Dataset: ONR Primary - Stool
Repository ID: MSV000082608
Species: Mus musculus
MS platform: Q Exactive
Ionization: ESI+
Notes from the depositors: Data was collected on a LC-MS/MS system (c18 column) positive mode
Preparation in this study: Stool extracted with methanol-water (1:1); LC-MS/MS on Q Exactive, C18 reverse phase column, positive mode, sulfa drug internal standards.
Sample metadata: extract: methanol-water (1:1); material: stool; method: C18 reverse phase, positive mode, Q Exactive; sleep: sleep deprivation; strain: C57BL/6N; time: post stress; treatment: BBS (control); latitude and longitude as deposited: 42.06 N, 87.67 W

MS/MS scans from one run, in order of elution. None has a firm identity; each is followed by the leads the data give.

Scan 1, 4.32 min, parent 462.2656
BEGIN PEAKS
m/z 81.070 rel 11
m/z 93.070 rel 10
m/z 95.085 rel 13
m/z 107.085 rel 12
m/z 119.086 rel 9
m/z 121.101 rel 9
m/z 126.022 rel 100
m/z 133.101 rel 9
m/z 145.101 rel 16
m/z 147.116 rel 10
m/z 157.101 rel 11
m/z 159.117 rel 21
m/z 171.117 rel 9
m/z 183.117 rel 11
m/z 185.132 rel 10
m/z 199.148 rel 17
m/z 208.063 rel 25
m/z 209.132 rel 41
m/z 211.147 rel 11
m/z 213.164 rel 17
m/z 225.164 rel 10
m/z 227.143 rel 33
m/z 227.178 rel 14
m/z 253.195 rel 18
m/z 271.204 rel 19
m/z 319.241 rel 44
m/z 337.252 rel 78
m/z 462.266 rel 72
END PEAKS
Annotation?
Ion formula probably C26H40NO4S+.
Assigned peaks: 462.266 C26H40NO4S+ precursor; 337.252 C24H33O+; 319.241 C24H31+; 271.204 C19H27O+; 253.195 C19H25+; 227.143 C16H19O+; 225.164 C17H21+; 213.164 C16H21+; 211.147 C16H19+; 209.132 C16H17+; 208.063 C7H14NO4S+; 199.148 C15H19+; 185.132 C14H17+; 183.117 C14H15+; 171.117 C13H15+; 159.117 C12H15+; 157.101 C12H13+; 147.116 C11H15+; 145.101 C11H13+; 133.101 C10H13+; 126.022 C2H8NO3S+; 121.101 C9H13+; 119.086 C9H11+; 107.085 C8H11+; 95.085 C7H11+; 93.070 C7H9+; 81.070 C6H9+

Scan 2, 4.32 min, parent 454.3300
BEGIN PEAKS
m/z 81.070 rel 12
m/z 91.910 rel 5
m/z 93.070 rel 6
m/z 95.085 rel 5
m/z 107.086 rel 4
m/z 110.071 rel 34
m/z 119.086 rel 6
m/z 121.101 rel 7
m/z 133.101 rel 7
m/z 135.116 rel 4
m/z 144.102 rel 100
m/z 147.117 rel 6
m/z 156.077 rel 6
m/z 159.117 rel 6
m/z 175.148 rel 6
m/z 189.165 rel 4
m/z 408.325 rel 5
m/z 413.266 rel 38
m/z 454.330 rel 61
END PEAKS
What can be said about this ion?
Fragments with one fitting formula: 159.117 C12H15+, 156.077 C6H10N3O2+, 147.117 C11H15+, 144.102 C7H14NO2+, 133.101 C10H13+, 121.101 C9H13+, 119.086 C9H11+, 110.071 C5H8N3+, 95.085 C7H11+, 93.070 C7H9+, 81.070 C6H9+.

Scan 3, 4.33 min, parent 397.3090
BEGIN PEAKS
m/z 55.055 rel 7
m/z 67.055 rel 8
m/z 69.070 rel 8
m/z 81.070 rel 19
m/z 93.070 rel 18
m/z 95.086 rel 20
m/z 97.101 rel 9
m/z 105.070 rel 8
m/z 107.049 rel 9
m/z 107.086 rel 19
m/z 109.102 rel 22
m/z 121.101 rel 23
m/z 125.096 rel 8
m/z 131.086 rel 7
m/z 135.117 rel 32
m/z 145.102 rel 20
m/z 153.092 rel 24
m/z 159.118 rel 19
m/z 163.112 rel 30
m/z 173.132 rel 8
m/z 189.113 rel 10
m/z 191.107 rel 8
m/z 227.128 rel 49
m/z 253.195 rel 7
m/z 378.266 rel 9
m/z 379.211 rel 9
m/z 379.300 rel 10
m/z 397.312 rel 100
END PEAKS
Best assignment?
Ion formula C27H41O2+; adduct and structure open.
Assigned peaks: 397.312 C27H41O2+ precursor; 379.300 C27H39O+ loss of H2O; 253.195 C19H25+; 191.107 C12H15O2+; 173.132 C13H17+; 163.112 C11H15O+; 159.118 C12H15+; 153.092 C9H13O2+; 145.102 C11H13+; 135.117 C10H15+; 131.086 C10H11+; 125.096 C8H13O+; 121.101 C9H13+; 109.102 C8H13+; 107.086 C8H11+; 107.049 C7H7O+; 105.070 C8H9+; 97.101 C7H13+; 95.086 C7H11+; 93.070 C7H9+; 81.070 C6H9+; 69.070 C5H9+; 67.055 C5H7+; 55.055 C4H7+

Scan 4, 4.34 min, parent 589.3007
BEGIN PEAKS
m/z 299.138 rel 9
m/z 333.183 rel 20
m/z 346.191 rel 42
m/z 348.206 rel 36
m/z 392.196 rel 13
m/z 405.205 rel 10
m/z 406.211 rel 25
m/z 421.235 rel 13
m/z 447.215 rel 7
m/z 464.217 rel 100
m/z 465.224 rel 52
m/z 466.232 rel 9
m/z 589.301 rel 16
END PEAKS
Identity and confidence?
C33H41N4O6+; most likely C33H40N4O6 as [M+H]+. No structure assigned. Likely class: Tetrapyrroles and derivatives.
Structure candidates for C33H40N4O6 [M+H]+, most likely first: 10% CC=C1C(=CC2=NC(=Cc3[nH]c(CC4NC(=O)C(CC)=C4C)c(C)c3CCC(=O)O)C(CCC(=O)O)=C2C)NC(=O)C1C (in silico); 90% not listed
Assigned peaks: 589.301 C33H41N4O6+ precursor; 466.232 C26H32N3O5+; 465.224 C26H31N3O5+•; 464.217 C26H30N3O5+; 421.235 C22H33N2O6+; 406.211 C24H28N3O3+; 405.205 C26H29O4+; 392.196 C23H26N3O3+; 348.206 C22H26N3O+; 346.191 C22H24N3O+; 299.138 C17H19N2O3+

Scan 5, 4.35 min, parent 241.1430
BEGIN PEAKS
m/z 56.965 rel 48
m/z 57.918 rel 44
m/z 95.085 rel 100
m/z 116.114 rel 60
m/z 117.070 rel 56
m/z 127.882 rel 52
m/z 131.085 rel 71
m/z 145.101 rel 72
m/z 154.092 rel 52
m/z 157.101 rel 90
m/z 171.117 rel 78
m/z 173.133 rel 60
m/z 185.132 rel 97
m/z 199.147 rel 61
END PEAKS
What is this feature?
Ion formula C13H21O4+; adduct and structure open. This scan alone may not settle the call.

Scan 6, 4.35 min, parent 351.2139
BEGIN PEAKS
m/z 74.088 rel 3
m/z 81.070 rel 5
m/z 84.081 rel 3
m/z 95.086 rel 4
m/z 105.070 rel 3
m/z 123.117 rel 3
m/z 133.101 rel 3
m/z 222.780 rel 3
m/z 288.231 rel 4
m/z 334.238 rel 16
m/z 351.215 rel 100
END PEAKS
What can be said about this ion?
Fragments with one fitting formula: 133.101 C10H13+, 123.117 C9H15+, 105.070 C8H9+, 95.086 C7H11+, 84.081 C5H10N+, 81.070 C6H9+.

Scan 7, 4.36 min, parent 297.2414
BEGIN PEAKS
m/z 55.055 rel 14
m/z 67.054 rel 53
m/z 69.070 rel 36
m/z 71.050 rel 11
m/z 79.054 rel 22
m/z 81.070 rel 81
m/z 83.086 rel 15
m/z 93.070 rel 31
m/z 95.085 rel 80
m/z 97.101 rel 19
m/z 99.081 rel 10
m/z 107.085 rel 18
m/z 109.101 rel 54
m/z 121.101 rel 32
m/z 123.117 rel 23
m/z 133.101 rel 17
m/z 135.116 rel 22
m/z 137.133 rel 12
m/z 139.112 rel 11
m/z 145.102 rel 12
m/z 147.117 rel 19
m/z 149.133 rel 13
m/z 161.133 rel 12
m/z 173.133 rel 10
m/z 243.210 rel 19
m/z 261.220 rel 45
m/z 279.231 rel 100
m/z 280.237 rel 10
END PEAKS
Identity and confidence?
A weak lead: FA 18:1;O2, C18H34O4, [M+H-H2O]+.
Assigned peaks: 279.231 C18H31O2+ loss of H2O; 261.220 C18H29O+ loss of 2 H2O; 243.210 C18H27+ loss of 3 H2O; 161.133 C12H17+; 149.133 C11H17+; 147.117 C11H15+; 145.102 C11H13+; 139.112 C9H15O+; 137.133 C10H17+; 135.116 C10H15+; 133.101 C10H13+; 123.117 C9H15+; 121.101 C9H13+; 109.101 C8H13+; 107.085 C8H11+; 99.081 C6H11O+; 97.101 C7H13+; 95.085 C7H11+; 93.070 C7H9+; 83.086 C6H11+; 81.070 C6H9+; 79.054 C6H7+; 71.050 C4H7O+; 69.070 C5H9+; 67.054 C5H7+; 55.055 C4H7+

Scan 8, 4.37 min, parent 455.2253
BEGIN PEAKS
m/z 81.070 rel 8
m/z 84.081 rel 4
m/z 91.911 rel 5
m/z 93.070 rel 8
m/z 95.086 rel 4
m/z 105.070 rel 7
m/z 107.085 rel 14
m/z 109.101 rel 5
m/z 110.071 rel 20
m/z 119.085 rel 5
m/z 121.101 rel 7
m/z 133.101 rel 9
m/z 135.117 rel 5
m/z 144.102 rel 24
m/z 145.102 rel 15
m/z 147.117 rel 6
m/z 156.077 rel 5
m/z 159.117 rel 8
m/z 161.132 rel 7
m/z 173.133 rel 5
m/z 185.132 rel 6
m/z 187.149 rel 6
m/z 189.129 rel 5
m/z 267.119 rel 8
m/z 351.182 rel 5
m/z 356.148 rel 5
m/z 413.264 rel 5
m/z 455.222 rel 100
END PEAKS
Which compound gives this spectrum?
Fragments with one fitting formula: 173.133 C13H17+, 161.132 C12H17+, 159.117 C12H15+, 147.117 C11H15+, 145.102 C11H13+, 144.102 C7H14NO2+, 135.117 C10H15+, 133.101 C10H13+, 121.101 C9H13+, 119.085 C9H11+, 110.071 C5H8N3+, 109.101 C8H13+, 107.085 C8H11+, 105.070 C8H9+, 95.086 C7H11+, 93.070 C7H9+, 84.081 C5H10N+, 81.070 C6H9+.

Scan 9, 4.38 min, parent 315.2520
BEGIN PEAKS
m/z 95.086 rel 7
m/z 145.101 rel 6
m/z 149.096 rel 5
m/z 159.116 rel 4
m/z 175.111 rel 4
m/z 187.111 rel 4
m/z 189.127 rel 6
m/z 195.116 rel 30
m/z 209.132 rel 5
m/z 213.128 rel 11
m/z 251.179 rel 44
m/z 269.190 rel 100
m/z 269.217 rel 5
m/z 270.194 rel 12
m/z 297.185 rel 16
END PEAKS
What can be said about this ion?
Ion formula probably C18H35O4+. This ion alone may not settle the call. Much of the strong signal is not assigned to this ion.

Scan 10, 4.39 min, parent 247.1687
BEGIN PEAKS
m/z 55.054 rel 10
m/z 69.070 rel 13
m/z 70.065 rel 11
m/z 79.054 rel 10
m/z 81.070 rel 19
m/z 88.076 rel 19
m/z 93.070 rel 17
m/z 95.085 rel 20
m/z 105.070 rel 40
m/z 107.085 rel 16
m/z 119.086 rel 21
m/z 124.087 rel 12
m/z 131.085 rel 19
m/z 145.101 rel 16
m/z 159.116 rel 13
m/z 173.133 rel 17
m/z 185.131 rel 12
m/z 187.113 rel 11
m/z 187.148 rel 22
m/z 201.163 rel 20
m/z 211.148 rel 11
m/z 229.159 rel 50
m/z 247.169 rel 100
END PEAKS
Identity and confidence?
Neutral losses: H2O to 229.159, 2 H2O to 211.148, CH2O2 to 201.163, C2H4O2 to 187.148. Fragments with one fitting formula: 173.133 C13H17+, 159.116 C12H15+, 145.101 C11H13+, 131.085 C10H11+, 119.086 C9H11+, 107.085 C8H11+, 105.070 C8H9+, 95.085 C7H11+, 93.070 C7H9+, 81.070 C6H9+, 79.054 C6H7+, 70.065 C4H8N+, 69.070 C5H9+, 55.054 C4H7+.

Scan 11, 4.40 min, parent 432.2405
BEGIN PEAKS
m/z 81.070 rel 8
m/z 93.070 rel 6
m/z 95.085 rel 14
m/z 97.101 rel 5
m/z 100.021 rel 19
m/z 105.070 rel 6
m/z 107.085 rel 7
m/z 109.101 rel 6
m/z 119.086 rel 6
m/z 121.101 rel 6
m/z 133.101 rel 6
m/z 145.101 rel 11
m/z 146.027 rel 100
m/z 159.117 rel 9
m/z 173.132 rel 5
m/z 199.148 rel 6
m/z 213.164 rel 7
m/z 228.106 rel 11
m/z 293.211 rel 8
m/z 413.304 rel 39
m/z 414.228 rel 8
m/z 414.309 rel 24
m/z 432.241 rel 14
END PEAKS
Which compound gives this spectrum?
Ion formula probably C21H38NO6S+. This scan alone may not settle the call.
Assigned peaks: 432.241 C21H38NO6S+ precursor; 293.211 C18H29O3+; 228.106 C11H18NO2S+; 213.164 C16H21+; 199.148 C15H19+; 173.132 C13H17+; 159.117 C12H15+; 146.027 C5H8NO2S+; 145.101 C11H13+; 133.101 C10H13+; 121.101 C9H13+; 119.086 C9H11+; 109.101 C8H13+; 107.085 C8H11+; 105.070 C8H9+; 100.021 C4H6NS+; 97.101 C7H13+; 95.085 C7H11+; 93.070 C7H9+; 81.070 C6H9+

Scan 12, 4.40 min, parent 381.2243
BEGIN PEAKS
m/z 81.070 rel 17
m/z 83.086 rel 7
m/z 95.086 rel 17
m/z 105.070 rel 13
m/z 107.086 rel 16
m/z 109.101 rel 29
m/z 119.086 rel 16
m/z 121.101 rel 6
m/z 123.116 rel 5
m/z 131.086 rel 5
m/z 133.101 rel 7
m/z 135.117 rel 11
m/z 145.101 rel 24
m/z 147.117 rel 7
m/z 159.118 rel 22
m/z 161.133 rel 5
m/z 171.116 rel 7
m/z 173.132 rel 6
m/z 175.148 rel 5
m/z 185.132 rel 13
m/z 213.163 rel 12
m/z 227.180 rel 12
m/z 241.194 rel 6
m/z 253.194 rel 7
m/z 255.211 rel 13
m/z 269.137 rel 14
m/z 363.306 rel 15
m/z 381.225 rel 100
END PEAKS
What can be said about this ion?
Fragments with one fitting formula: 173.132 C13H17+, 171.116 C13H15+, 161.133 C12H17+, 147.117 C11H15+, 145.101 C11H13+, 135.117 C10H15+, 133.101 C10H13+, 131.086 C10H11+, 123.116 C9H15+, 121.101 C9H13+, 119.086 C9H11+, 109.101 C8H13+, 107.086 C8H11+, 105.070 C8H9+, 95.086 C7H11+, 83.086 C6H11+, 81.070 C6H9+.

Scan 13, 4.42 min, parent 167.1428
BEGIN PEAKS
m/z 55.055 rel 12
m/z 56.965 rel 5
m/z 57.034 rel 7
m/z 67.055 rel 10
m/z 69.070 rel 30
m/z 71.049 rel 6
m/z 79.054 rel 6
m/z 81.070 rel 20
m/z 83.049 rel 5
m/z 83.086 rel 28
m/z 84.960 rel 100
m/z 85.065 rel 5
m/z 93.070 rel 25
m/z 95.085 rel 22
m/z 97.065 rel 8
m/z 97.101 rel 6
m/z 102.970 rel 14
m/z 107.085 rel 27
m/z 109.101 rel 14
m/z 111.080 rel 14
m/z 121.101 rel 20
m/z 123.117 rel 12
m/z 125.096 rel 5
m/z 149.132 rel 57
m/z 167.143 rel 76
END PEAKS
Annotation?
Ion formula C11H19O+; adduct and structure open.
Assigned peaks: 167.143 C11H19O+ precursor; 149.132 C11H17+ loss of H2O; 125.096 C8H13O+ loss of C3H6; 123.117 C9H15+ loss of C2H4O; 121.101 C9H13+ loss of C2H6O; 111.080 C7H11O+ loss of C4H8; 109.101 C8H13+ loss of C3H6O; 107.085 C8H11+ loss of C3H8O; 97.101 C7H13+ loss of C4H6O; 97.065 C6H9O+ loss of C5H10; 95.085 C7H11+ loss of C4H8O; 93.070 C7H9+ loss of C4H10O; 85.065 C5H9O+ loss of C6H10; 83.086 C6H11+ loss of C5H8O; 83.049 C5H7O+ loss of C6H12; 81.070 C6H9+ loss of C5H10O; 79.054 C6H7+ loss of C5H12O; 71.049 C4H7O+ loss of C7H12; 69.070 C5H9+ loss of C6H10O; 67.055 C5H7+; 57.034 C3H5O+; 55.055 C4H7+

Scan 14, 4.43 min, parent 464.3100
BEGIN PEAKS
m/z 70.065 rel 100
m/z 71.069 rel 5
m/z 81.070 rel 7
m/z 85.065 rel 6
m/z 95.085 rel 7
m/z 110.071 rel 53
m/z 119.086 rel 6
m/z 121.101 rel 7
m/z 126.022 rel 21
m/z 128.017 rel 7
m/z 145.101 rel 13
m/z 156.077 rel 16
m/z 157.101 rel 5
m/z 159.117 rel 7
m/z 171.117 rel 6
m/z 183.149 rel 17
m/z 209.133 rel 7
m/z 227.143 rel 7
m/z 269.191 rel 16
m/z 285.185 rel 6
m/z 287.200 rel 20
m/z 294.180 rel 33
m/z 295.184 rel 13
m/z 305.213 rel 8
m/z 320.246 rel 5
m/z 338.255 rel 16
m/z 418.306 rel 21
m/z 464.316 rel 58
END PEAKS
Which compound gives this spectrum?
Neutral losses: CH2O2 to 418.306. Fragments with one fitting formula: 171.117 C13H15+, 159.117 C12H15+, 157.101 C12H13+, 145.101 C11H13+, 121.101 C9H13+, 119.086 C9H11+, 110.071 C5H8N3+, 95.085 C7H11+, 85.065 C5H9O+, 81.070 C6H9+, 70.065 C4H8N+. Tentative formulas, best first: C25H42N3O5+, score 0.31.

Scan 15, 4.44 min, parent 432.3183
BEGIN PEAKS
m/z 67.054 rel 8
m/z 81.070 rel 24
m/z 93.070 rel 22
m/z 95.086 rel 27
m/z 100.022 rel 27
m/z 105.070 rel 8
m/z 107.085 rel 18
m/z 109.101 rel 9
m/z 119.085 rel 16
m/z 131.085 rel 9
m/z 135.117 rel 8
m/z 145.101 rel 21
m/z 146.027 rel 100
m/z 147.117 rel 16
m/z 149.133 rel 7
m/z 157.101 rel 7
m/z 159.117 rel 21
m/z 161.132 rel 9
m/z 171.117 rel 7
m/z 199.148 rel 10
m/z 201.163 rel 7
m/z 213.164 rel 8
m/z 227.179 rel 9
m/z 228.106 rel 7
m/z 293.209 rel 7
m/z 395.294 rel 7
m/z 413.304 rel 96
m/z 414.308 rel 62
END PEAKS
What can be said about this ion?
Ion formula C27H43O4+; adduct and structure open. The selected precursor is its M+1 isotope peak.
